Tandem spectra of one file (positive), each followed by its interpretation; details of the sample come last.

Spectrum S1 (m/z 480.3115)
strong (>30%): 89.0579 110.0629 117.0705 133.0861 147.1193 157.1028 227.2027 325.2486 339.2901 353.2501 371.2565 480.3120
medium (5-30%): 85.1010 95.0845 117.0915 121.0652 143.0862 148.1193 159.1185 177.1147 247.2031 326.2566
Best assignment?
Tentatively the lipid LPE 18:1 (C23H46NO7P, [M+H]+). This scan alone may not settle the call. Eluted at 4.3 min.
Fragment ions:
  m/z 480.3120 C23H47NO7P+ precursor
  m/z 371.2565 C17H40O6P+ (loss of C6H7NO)
  m/z 339.2901 C21H39O3+ (loss of C2H8NO4P)
  m/z 177.1147 C11H15NO+•
  m/z 143.0862 C11H11+
  m/z 133.0861 C6H13O3+
  m/z 121.0652 C8H9O+
  m/z 117.0915 C6H13O2+
  m/z 117.0705 C9H9+
  m/z 85.1010 C6H13+

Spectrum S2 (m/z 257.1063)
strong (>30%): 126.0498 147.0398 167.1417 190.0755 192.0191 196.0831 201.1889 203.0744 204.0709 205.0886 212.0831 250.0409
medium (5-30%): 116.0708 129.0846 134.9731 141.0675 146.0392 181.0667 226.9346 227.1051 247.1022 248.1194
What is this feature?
Neutral losses: 3 H2O to 203.0744. By mass alone: 116.0708 C5H10NO2+. Formula: undetermined. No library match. Eluted at 1.9 min.

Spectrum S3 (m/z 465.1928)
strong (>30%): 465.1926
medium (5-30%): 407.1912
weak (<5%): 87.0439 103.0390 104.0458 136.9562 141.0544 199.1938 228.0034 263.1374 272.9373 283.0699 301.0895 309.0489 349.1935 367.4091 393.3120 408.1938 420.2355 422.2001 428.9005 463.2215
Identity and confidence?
By mass alone: 103.0390 C4H7O3+, 87.0439 C4H7O2+. Formula: undetermined. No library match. Eluted at 1.8 min.

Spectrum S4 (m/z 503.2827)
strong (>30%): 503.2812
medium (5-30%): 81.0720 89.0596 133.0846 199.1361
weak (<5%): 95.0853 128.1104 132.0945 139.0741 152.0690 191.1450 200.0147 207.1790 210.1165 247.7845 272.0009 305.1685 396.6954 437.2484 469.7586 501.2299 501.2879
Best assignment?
By mass alone: 95.0853 C7H11+, 89.0596 C4H9O2+. Often a marker: 89.0596 (polyethylene glycol unit); isomers are possible. Formula: undetermined. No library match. Eluted at 2.9 min.

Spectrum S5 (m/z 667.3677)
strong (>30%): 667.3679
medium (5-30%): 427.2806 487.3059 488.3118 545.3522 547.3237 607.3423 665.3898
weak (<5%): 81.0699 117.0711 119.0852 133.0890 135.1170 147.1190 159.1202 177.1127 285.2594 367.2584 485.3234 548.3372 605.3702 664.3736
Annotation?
Neutral losses: C6H12O6 to 487.3059. By mass alone: 135.1170 C10H15+, 119.0852 C9H11+, 117.0711 C9H9+, 81.0699 C6H9+. Formula: undetermined. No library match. Eluted at 4.9 min.

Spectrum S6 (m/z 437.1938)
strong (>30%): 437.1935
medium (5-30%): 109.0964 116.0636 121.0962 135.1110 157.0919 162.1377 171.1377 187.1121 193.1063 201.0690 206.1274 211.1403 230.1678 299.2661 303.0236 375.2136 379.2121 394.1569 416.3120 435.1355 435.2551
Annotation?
Tentative composition C24H30NaO6+. Another ion of the same compound would help confirm this. Eluted at 3.7 min.

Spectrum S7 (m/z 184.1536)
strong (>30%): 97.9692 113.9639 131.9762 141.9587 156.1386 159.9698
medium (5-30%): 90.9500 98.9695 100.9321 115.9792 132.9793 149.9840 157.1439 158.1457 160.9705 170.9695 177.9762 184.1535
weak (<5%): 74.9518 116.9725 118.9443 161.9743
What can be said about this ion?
Reads as inorganic or metal-containing ion. Eluted at 1.6 min.

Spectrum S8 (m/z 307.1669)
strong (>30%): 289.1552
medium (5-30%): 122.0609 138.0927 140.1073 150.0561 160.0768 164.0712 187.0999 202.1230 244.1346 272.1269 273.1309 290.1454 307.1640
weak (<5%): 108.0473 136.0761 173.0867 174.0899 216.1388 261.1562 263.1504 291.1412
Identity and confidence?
Ion C16H23N2O4+, likely [M+H]+ of C16H22N2O4; structure open. Eluted at 2.6 min.
Fragment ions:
  m/z 307.1640 C16H23N2O4+ precursor
  m/z 289.1552 C16H21N2O3+ (loss of H2O)
  m/z 244.1346 C15H18NO2+ (loss of CH5NO2)
  m/z 216.1388 C14H18NO+ (loss of C2H5NO3)
  m/z 202.1230 C13H16NO+ (loss of C3H7NO3)
  m/z 164.0712 C9H10NO2+ (loss of C7H13NO2)
  m/z 160.0768 C10H10NO+ (loss of C6H13NO3)
  m/z 150.0561 C8H8NO2+ (loss of C8H15NO2)
  m/z 140.1073 C8H14NO+ (loss of C8H9NO3)
  m/z 138.0927 C8H12NO+ (loss of C8H11NO3)
  m/z 136.0761 C8H10NO+ (loss of C8H13NO3)
  m/z 122.0609 C7H8NO+ (loss of C9H15NO3)

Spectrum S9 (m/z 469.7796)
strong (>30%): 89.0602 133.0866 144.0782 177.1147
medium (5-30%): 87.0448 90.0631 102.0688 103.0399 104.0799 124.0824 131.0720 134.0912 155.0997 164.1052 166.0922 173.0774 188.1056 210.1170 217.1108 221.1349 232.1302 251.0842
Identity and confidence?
By mass alone: 133.0866 C6H13O3+, 103.0399 C4H7O3+, 89.0602 C4H9O2+, 87.0448 C4H7O2+. Often a marker: 133.0866 (polyethylene glycol unit), 89.0602 (polyethylene glycol unit); isomers are possible. Formula: undetermined. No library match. Eluted at 2.6 min.

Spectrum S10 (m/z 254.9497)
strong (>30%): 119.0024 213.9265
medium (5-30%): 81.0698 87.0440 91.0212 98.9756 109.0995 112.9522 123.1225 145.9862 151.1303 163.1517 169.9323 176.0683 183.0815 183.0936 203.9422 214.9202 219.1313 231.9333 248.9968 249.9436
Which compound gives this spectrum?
Formula: undetermined. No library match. Eluted at 1.9 min.

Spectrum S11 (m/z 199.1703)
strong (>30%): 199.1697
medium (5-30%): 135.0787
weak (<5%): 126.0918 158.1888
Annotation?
Composition C12H23O2+; not identified further. This scan alone may not settle the call. Eluted at 4.0 min.

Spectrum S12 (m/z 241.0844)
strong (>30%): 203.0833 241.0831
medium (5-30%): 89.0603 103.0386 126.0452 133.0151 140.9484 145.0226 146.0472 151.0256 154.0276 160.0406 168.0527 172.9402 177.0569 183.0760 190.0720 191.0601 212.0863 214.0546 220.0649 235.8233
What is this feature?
By mass alone: 103.0386 C4H7O3+, 89.0603 C4H9O2+. Often a marker: 89.0603 (polyethylene glycol unit); isomers are possible. Formula: undetermined. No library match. Eluted at 1.3 min.

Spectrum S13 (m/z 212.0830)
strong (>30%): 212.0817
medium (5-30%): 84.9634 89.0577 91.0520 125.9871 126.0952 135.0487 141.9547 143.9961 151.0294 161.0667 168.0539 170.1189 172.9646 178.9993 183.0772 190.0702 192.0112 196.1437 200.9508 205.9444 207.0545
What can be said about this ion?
Formula: undetermined. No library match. Eluted at 1.0 min.

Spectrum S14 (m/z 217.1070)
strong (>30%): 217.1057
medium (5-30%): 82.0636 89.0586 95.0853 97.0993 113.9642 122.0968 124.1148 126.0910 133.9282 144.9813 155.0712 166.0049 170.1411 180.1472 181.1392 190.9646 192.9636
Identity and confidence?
By mass alone: 155.0712 C8H11O3+, 122.0968 C8H12N+, 95.0853 C7H11+. Formula: undetermined. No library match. Eluted at 1.3 min.

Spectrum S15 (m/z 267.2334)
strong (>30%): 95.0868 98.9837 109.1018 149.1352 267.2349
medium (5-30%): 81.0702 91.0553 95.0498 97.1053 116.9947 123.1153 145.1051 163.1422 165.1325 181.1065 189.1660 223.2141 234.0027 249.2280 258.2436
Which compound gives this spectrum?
By mass alone: 109.1018 C8H13+, 95.0498 C6H7O+, 81.0702 C6H9+. Formula: undetermined. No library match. Eluted at 3.7 min.

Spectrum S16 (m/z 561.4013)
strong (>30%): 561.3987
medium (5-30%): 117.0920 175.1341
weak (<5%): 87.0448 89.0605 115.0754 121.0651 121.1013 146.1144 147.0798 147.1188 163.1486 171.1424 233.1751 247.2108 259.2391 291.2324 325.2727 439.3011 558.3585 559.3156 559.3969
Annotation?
By mass alone: 163.1486 C12H19+, 121.1013 C9H13+, 117.0920 C6H13O2+, 89.0605 C4H9O2+, 87.0448 C4H7O2+. Often a marker: 89.0605 (polyethylene glycol unit); isomers are possible. Formula: undetermined. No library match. Eluted at 4.7 min.

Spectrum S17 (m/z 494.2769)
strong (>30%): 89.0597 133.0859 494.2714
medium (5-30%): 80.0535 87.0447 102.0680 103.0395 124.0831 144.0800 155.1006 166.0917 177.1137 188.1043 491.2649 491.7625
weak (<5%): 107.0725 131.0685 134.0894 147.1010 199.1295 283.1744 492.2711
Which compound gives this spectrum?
By mass alone: 103.0395 C4H7O3+, 89.0597 C4H9O2+, 87.0447 C4H7O2+. Often a marker: 89.0597 (polyethylene glycol unit); isomers are possible. Formula: undetermined. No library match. Eluted at 2.6 min.

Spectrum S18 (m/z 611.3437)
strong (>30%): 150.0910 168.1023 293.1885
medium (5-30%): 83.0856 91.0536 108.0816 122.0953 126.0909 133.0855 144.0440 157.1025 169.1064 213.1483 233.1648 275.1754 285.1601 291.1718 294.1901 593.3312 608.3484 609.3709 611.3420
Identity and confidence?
Ion C33H47N4O7+, likely [M+H]+ of C33H46N4O7; structure open. This scan alone may not settle the call. Eluted at 3.0 min.
Fragment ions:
  m/z 611.3420 C33H47N4O7+ precursor
  m/z 593.3312 C33H45N4O6+ (loss of H2O)
  m/z 291.1718 C16H23N2O3+
  m/z 285.1601 C17H21N2O2+
  m/z 275.1754 C16H23N2O2+
  m/z 233.1648 C14H21N2O+
  m/z 213.1483 C12H21O3+
  m/z 168.1023 C9H14NO2+
  m/z 157.1025 C12H13+
  m/z 150.0910 C9H12NO+
  m/z 144.0440 C9H6NO+
  m/z 126.0909 C7H12NO+
  m/z 108.0816 C7H10N+
  m/z 91.0536 C7H7+
  m/z 83.0856 C6H11+

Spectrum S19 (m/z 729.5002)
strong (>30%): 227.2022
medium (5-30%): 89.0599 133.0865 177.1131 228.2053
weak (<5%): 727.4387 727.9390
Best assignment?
Likely CCCCCCCCCCCC(=O)OCCOCCOCCOCCOCCOCCOCCOCCOCCOCCOCCOCCO or a close isomer (C36H72O14, [M+H]+). Likely class: Fatty Acyls. Eluted at 4.4 min.
Fragment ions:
  m/z 227.2022 C14H27O2+
  m/z 177.1131 C8H17O4+
  m/z 133.0865 C6H13O3+
  m/z 89.0599 C4H9O2+
Possible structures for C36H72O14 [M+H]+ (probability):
  CCCCCCCCCCCC(=O)OCCOCCOCCOCCOCCOCCOCCOCCOCCOCCOCCOCCO (0.74)
  something else (0.26)

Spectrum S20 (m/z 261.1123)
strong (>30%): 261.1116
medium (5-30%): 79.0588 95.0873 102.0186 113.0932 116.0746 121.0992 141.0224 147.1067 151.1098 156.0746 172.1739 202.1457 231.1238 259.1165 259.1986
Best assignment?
Tentative composition C15H17O4+. This scan alone may not settle the call. Eluted at 2.9 min.

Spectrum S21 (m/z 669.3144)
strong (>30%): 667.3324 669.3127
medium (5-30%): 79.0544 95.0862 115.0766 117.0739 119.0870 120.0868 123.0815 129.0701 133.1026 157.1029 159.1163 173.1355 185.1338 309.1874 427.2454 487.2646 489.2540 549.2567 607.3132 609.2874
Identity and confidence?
Tentative composition C31H50NaO14+. This scan alone may not settle the call. Eluted at 3.8 min.

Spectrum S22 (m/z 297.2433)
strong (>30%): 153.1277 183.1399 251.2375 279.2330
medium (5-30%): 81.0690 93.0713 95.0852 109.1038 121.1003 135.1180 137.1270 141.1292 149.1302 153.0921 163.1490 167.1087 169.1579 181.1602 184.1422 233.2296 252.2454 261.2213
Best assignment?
Ion C18H33O3+, likely [M+H]+ of C18H32O3; structure open. Eluted at 4.9 min.
Fragment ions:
  m/z 279.2330 C18H31O2+ (loss of H2O)
  m/z 261.2213 C18H29O+ (loss of 2 H2O)
  m/z 251.2375 C17H31O+ (loss of CH2O2)
  m/z 181.1602 C12H21O+ (loss of C6H12O2)
  m/z 163.1490 C12H19+ (loss of C6H14O3)
  m/z 153.1277 C10H17O+ (loss of C8H16O2)
  m/z 153.0921 C9H13O2+ (loss of C9H20O)
  m/z 135.1180 C10H15+ (loss of C8H18O3)
  m/z 95.0852 C7H11+
  m/z 81.0690 C6H9+

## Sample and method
Organism or sample type: Homo sapiens
Mass spectrometer: maXis
Method: RP C18 LC-MS/MS positive, maXis qTOF
Extract: 90% ethanol
Material: feces (swab extract)
Title: AMG 500 antibiotics 09222016
Tags: Fecal, American Gut, antibiotic
Repository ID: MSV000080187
